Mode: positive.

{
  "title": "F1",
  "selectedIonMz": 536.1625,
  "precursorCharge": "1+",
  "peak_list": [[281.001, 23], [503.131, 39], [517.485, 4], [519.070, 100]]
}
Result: Likely siloxane background ion. This scan alone may not settle the call. Estimated probability 0.93. RT = 28.2 min

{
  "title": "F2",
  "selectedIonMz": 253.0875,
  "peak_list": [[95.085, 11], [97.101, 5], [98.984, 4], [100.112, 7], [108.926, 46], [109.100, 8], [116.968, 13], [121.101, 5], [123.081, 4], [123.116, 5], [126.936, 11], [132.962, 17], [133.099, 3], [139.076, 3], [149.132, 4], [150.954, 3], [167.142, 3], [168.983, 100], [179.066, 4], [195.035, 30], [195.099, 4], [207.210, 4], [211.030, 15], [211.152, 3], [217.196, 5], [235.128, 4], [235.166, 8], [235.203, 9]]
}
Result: By mass alone: 123.116 C9H15+, 121.101 C9H13+, 109.100 C8H13+, 95.085 C7H11+. No formula scored well. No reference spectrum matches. RT = 28.0 min

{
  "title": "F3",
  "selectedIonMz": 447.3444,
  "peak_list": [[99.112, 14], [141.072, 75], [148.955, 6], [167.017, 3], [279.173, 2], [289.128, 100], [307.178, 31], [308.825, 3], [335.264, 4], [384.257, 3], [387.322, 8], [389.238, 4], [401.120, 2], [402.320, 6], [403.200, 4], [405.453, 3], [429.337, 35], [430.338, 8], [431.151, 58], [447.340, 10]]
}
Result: Best ion formula, uncertain: C28H47O4+. Much of the strong signal is not assigned to this ion. RT = 28.2 min

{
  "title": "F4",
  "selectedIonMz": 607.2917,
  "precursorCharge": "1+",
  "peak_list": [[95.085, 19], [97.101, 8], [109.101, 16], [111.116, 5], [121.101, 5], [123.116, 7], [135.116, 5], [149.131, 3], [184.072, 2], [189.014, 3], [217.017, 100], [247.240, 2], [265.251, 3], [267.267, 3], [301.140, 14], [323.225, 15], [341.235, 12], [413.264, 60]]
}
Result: By mass alone: 123.116 C9H15+, 109.101 C8H13+, 97.101 C7H13+, 95.085 C7H11+. No formula scored well. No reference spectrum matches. RT = 28.0 min

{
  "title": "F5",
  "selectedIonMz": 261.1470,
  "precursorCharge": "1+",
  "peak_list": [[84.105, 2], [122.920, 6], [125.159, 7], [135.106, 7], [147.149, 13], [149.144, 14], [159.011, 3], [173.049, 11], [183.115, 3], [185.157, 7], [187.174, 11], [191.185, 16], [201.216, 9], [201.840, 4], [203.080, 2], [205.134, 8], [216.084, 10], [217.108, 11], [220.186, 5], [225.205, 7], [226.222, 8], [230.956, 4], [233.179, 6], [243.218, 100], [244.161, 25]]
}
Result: Best ion formula, uncertain: C16H21O3+. Another ion of the same compound would help confirm this. Much of the strong signal is not assigned to this ion. RT = 27.9 min

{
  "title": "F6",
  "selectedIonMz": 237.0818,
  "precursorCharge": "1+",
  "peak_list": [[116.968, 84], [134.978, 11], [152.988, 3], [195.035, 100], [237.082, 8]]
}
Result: Probably not a sample metabolite as such: calcium adduct ion, CaC8H21O3S+. Estimated probability 0.93. RT = 27.7 min

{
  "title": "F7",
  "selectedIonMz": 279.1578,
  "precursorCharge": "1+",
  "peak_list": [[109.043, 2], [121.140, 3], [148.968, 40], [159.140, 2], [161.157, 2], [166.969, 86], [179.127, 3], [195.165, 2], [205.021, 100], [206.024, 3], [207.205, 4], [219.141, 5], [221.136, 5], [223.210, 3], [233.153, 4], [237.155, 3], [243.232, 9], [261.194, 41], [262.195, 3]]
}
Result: Composition C16H23O4+; not identified further. This scan alone may not settle the call. Much of the strong signal is not assigned to this ion. RT = 27.7 min

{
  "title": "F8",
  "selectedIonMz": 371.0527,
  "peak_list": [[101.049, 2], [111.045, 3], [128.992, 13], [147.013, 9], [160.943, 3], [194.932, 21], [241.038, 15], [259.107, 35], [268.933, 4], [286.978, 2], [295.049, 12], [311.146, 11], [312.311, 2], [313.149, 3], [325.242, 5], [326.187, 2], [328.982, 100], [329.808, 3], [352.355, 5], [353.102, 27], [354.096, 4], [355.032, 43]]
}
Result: Likely metal adduct ion. This scan alone may not settle the call. Estimated probability 0.76. RT = 27.9 min

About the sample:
Sample origin: Mus musculus
Acquired on: LTQ Orbitrap Velos Pro
Study design: Lipidomics of mouse lung after infection with wild-type or mutant H7N9 influenza virus, compared with mock inoculation. Lungs were collected at 1, 2, 4 and 7 days after infection with about 5 biological replicates per group.
Time: 1 days
Material: lung
Method: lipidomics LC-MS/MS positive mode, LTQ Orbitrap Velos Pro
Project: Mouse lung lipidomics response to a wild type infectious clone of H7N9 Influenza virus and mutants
Keywords: omics, lipidomics, H7N9
Accession: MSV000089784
